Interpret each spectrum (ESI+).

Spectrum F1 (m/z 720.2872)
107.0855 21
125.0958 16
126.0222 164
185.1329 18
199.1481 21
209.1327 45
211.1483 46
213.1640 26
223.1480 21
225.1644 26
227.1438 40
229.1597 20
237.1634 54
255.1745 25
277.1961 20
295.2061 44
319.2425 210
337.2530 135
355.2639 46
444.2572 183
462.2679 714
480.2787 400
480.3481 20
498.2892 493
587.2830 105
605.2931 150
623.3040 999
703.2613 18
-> Ranked ion formulas (unconfirmed): C27H50N3O17S+ (100% of fragment height). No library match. RT = 2.4 min

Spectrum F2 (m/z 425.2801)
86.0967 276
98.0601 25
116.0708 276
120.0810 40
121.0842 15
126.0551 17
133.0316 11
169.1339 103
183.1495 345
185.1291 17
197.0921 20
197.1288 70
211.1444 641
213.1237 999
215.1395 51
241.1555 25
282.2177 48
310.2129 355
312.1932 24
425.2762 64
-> Fragments with one fitting formula: 169.1339 C9H17N2O+, 116.0708 C5H10NO2+, 86.0967 C5H12N+. Possible markers: 86.0967 (leucine or isoleucine immonium). No confident formula. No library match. RT = 2.3 min

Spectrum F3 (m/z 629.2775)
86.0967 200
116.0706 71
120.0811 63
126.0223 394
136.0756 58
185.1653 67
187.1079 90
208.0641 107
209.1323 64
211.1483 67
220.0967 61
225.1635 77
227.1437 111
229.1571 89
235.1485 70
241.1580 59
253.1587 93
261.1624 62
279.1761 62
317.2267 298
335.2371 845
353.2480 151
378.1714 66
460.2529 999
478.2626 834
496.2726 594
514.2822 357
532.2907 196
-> Best ion formula, uncertain: C26H49N2O11S2+. Confidence 0.62. RT = 2.3 min.
Peak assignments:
  86.0967 C5H12N+
  116.0706 C5H10NO2+
  120.0811 C8H10N+
  126.0223 C2H8NO3S+
  136.0756 C8H10NO+
  185.1653 C10H21N2O+
  187.1079 C8H15N2O3+
  208.0641 C7H14NO4S+
  211.1483 C16H19+
  220.0967 C12H14NO3+
  225.1635 C17H21+
  227.1437 C16H19O+
  241.1580 C17H21O+
  261.1624 C12H25N2O2S+
  460.2529 C22H38NO9+

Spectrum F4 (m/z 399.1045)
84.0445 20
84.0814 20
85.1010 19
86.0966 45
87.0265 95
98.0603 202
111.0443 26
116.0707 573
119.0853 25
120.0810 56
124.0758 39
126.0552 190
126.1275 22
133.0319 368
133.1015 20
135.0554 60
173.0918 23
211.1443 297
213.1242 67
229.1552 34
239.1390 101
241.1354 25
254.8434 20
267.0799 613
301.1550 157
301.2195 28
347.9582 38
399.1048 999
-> Ranked ion formulas (unconfirmed): C17H23N2O5S2+ (92% of fragment height). Top candidate: [M+H]+ of C17H22N2O5S2. If C17H23N2O5S2+: main product ions: 301.1550 C17H21N2O3+, 267.0799 C12H15N2O3S+, 239.1390 C12H19N2O3+, 213.1242 C10H17N2O3+, 211.1443 C11H19N2O2+, 135.0554 C7H7N2O+, 133.0319 C5H9O2S+, 126.0552 C6H8NO2+, 124.0758 C7H10NO+, 120.0810 C8H10N+, 119.0853 C9H11+, 116.0707 C5H10NO2+, 111.0443 C6H7O2+, 98.0603 C5H8NO+, 87.0265 C4H7S+, 86.0966 C5H12N+. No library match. RT = 2.3 min

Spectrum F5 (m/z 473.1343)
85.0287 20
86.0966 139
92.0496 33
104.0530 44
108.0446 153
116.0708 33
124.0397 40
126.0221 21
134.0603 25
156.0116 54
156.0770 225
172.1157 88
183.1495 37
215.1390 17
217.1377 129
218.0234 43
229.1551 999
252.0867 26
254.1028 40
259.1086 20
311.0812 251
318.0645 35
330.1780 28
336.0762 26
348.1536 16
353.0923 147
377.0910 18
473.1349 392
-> Precursor loses C6H10O5 to 311.0812. Fragments with one fitting formula: 156.0770 C6H10N3O2+, 108.0446 C6H6NO+, 86.0966 C5H12N+. No confident formula. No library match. RT = 2.4 min

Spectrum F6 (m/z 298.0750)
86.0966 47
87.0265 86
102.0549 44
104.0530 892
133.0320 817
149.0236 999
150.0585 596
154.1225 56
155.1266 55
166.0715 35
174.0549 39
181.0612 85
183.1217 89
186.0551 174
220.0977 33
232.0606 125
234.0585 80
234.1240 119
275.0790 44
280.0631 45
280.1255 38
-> Likely 2-[(1-carboxy-3-methylsulfanylpropyl)carbamoyl]benzoic acid, CSCCC(NC(=O)c1ccccc1C(=O)O)C(=O)O (C13H15NO5S, [M+H]+). Likely class: Carboxylic acids and derivatives. Confidence 0.73. RT = 2.4 min.
Ranked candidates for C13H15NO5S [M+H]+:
  2-[(1-carboxy-3-methylsulfanylpropyl)carbamoyl]benzoic acid, CSCCC(NC(=O)c1ccccc1C(=O)O)C(=O)O (0.73)
  other (0.27)
Peak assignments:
  86.0966 C5H12N+
  87.0265 C4H7S+
  102.0549 C4H8NO2+
  104.0530 C4H10NS+
  133.0320 C5H9O2S+ (piece *C(CCSC)C(=O)O)
  149.0236 C8H5O3+ (piece *C(=O)c1ccccc1C(=O)O)
  150.0585 C5H12NO2S+ (piece *NC(CCSC)C(=O)O)
  186.0551 C11H8NO2+
  232.0606 C12H10NO4+ (CH6OS lost)
  234.0585 C12H12NO2S+ (CH2O2 + H2O lost)
  280.0631 C13H14NO4S+ (H2O lost)

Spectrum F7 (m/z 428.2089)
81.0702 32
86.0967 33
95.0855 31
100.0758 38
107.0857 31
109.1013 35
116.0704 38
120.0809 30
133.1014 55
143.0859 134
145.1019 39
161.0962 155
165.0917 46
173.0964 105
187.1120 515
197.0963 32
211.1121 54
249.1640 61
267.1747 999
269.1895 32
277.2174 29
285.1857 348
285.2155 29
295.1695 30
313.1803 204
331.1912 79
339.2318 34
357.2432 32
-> Fragments with one fitting formula: 143.0859 C11H11+, 133.1014 C10H13+. Ranked ion formulas (unconfirmed): C24H30NO6+ (97% of fragment height). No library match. RT = 2.7 min

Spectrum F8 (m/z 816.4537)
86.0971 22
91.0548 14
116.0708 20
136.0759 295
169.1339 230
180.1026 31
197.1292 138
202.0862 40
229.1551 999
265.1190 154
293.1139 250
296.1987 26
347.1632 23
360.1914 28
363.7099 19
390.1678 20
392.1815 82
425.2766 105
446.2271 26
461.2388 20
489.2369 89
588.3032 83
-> C40H62N7O11+; most likely C40H61N7O11 as [M+H]+. No structure assigned. Likely class: Carboxylic acids and derivatives. A better scan would help confirm this. Confidence 0.83. RT = 2.5 min.
Peak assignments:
  136.0759 C8H10NO+
  169.1339 C9H17N2O+
  197.1292 C10H17N2O2+
  229.1551 C11H21N2O3+
  392.1815 C19H26N3O6+
  588.3032 C29H42N5O8+

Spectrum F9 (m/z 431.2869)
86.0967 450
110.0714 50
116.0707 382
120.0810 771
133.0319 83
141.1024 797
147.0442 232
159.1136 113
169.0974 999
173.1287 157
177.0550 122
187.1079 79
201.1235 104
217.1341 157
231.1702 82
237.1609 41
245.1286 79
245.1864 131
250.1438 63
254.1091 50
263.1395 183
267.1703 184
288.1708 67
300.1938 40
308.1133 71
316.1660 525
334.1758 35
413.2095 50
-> Best ion formula, uncertain: C20H39N4O6+. Confidence 0.52. RT = 2.3 min.
Peak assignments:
  86.0967 C5H12N+
  110.0714 C5H8N3+
  116.0707 C5H10NO2+
  120.0810 C8H10N+
  141.1024 C7H13N2O+
  147.0442 C9H7O2+
  159.1136 C7H15N2O2+
  169.0974 C8H13N2O2+
  173.1287 C8H17N2O2+
  177.0550 C10H9O3+
  187.1079 C8H15N2O3+
  201.1235 C9H17N2O3+
  217.1341 C13H17N2O+
  231.1702 C11H23N2O3+
  237.1609 C13H21N2O2+
  245.1864 C12H25N2O3+
  267.1703 C14H23N2O3+

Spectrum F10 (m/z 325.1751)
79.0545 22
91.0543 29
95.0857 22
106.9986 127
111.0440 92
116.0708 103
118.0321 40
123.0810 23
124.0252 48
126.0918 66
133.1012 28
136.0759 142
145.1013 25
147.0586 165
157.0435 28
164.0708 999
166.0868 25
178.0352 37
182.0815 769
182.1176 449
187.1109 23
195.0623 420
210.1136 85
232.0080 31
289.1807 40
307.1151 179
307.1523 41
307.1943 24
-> Best ion formula, uncertain: C16H25N2O5+. The call may need more than this one scan. Confidence 0.53. RT = 2.4 min.
Peak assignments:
  106.9986 C2H3O5+
  111.0440 C6H7O2+
  116.0708 C5H10NO2+
  124.0252 C2H6NO5+
  126.0918 C7H12NO+
  136.0759 C8H10NO+
  164.0708 C9H10NO2+
  182.0815 C9H12NO3+
  182.1176 C10H16NO2+
  210.1136 C11H16NO3+

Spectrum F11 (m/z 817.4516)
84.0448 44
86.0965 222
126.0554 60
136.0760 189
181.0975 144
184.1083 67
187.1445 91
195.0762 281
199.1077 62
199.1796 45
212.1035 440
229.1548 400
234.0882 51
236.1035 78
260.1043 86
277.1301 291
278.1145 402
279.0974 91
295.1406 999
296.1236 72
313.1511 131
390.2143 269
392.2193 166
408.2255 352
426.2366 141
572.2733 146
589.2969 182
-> Best ion formula, uncertain: C39H61N8O11+. Confidence 0.65. RT = 2.4 min.
Peak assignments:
  84.0448 C4H6NO+
  86.0965 C5H12N+
  126.0554 C6H8NO2+
  136.0760 C8H10NO+
  181.0975 C9H13N2O2+
  184.1083 C8H14N3O2+
  187.1445 C9H19N2O2+
  195.0762 C9H11N2O3+
  199.1077 C9H15N2O3+
  212.1035 C9H14N3O3+
  229.1548 C11H21N2O3+
  234.0882 C11H12N3O3+
  236.1035 C11H14N3O3+
  277.1301 C13H17N4O3+
  279.0974 C13H15N2O5+
  296.1236 C13H18N3O5+
  408.2255 C19H30N5O5+
  572.2733 C28H38N5O8+

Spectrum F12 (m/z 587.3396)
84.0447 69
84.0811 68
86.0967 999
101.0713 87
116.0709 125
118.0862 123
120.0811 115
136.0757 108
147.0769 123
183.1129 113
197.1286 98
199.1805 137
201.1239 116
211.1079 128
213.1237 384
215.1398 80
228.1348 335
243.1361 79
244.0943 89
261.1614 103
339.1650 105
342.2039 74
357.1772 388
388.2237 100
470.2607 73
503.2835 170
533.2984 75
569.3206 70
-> Fragments with one fitting formula: 147.0769 C5H11N2O3+, 136.0757 C8H10NO+, 120.0811 C8H10N+, 118.0862 C5H12NO2+, 116.0709 C5H10NO2+, 101.0713 C4H9N2O+, 86.0967 C5H12N+, 84.0811 C5H10N+, 84.0447 C4H6NO+. Possible markers: 86.0967 (leucine or isoleucine immonium). Ranked ion formulas (unconfirmed): C26H47N6O9+ (96% of fragment height). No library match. RT = 2.2 min

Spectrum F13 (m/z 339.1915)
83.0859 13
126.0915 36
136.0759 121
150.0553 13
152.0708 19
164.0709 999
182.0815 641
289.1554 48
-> Ranked ion formulas (unconfirmed): C17H27N2O5+ (100% of fragment height). Top candidate: [M+H]+ of C17H26N2O5. If C17H27N2O5+: main product ions: 289.1554 C16H21N2O3+, 182.0815 C9H12NO3+, 164.0709 C9H10NO2+, 136.0759 C8H10NO+. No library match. RT = 2.6 min

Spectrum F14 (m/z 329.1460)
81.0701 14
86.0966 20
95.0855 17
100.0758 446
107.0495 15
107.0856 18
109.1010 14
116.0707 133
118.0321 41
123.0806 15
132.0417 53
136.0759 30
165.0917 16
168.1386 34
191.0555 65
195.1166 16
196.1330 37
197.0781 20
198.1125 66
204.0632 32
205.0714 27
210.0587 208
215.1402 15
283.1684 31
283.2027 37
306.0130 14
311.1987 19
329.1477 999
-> Best ion formula, uncertain: C16H22N2NaO4+. Another ion of the same compound would help confirm this. Confidence 0.61. RT = 2.4 min.
Peak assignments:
  86.0966 C5H12N+
  100.0758 C5H10NO+
  107.0856 C8H11+
  116.0707 C5H10NO2+
  132.0417 C6H7NNaO+
  136.0759 C8H10NO+
  168.1386 C10H18NO+
  191.0555 C8H10NNaO3+•
  196.1330 C11H18NO2+
  197.0781 C8H14NaO4+
  198.1125 C10H16NO3+
  204.0632 C9H11NNaO3+
  329.1477 C16H22N2NaO4+ precursor

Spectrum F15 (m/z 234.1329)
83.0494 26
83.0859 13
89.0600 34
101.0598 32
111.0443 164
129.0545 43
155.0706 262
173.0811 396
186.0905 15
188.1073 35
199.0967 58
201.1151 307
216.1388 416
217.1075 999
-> Likely Lactone G (AA-DEG), O=C1CCCCC(=O)OCCOCCO1 or a close isomer (C10H16O5, [M+NH4]+). Confidence 0.77. RT = 2.5 min.
Ranked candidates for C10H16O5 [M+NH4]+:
  Lactone G (AA-DEG), O=C1CCCCC(=O)OCCOCCO1 (0.46)
  1,2,7-trioxacyclotridecane-8,13-dione, O=C1CCCCC(=O)OOCCCCO1 (0.05)
  9,10-dimethyl-1,4,7-trioxacycloundecane-8,11-dione, CC1C(=O)OCCOCCOC(=O)C1C (0.03)
  other (0.46)
Peak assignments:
  111.0443 C6H7O2+
  129.0545 C6H9O3+
  155.0706 C8H11O3+ (C2H9NO2 lost)
  173.0811 C8H13O4+ (C2H7NO lost)
  199.0967 C10H15O4+ (H2O + NH3 lost)
  217.1075 C10H17O5+ (NH3 lost)

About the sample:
Organism: Mus musculus
Mass spectrometer: Q Exactive
Material: feces
Data set: IHCair BSH mouse fecal QE
Keywords: mouse, fecal, hypoxia, bile salt hydrolase, bile
